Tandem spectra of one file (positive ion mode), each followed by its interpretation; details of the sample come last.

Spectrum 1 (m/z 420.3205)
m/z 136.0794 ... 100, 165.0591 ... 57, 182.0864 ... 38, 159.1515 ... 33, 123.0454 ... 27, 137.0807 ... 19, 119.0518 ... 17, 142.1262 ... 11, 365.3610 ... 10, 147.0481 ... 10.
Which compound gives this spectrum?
Ion C24H42N3O3+, likely [M+H]+ of C24H41N3O3; structure open. Much of the strong signal is not assigned to this ion. Observed at 660 s.

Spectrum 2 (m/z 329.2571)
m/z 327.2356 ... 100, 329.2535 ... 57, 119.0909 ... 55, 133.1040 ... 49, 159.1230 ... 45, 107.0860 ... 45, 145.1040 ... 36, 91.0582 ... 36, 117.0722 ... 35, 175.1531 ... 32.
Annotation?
Not annotated. Observed at 699 s.

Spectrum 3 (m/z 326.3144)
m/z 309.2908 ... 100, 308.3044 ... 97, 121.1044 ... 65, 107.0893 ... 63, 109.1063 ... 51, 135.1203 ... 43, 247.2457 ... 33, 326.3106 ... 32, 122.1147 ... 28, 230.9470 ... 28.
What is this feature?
Mass differences fit NH3 to 309.2908, H2O to 308.3044. Observed at 665 s.

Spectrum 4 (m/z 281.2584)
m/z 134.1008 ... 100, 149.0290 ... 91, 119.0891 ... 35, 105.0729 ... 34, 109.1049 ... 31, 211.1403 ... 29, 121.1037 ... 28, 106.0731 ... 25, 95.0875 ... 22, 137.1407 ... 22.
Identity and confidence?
By mass alone: 95.0875 C7H11+. Observed at 736 s.

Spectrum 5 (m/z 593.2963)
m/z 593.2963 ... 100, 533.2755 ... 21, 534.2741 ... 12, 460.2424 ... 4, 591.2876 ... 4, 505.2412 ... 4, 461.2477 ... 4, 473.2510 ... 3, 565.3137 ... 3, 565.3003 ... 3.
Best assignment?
Candidate ion formulas, none certain: C32H41N4O7+ (score 0.11, explains 80%). Mass differences fit CO to 565.3003, C2H4O2 to 533.2755. Observed at 737 s.

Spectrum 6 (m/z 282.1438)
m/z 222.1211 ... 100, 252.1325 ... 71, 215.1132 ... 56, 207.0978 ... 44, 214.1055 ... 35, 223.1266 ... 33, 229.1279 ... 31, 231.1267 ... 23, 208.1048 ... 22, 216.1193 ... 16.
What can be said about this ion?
Mass differences fit CH2O to 252.1325, C2H4O2 to 222.1211. Observed at 691 s.

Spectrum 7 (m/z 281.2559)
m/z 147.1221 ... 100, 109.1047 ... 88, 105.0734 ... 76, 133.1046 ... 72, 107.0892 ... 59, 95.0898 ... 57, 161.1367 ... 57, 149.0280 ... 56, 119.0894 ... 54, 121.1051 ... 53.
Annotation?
No confident match or formula. Observed at 712 s.

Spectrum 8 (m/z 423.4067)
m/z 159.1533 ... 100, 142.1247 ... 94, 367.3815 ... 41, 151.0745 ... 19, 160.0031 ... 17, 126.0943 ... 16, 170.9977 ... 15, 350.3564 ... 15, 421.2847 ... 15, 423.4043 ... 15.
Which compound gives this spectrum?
By mass alone: 142.1247 C8H16NO+. Observed at 706 s.

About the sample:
Organism or sample type: Homo sapiens
Mass spectrometer: maXis
Study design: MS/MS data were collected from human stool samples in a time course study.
Material: stool
Method: maXis instrument, MS/MS
Study: Human Stool Study from Human Stool
MassIVE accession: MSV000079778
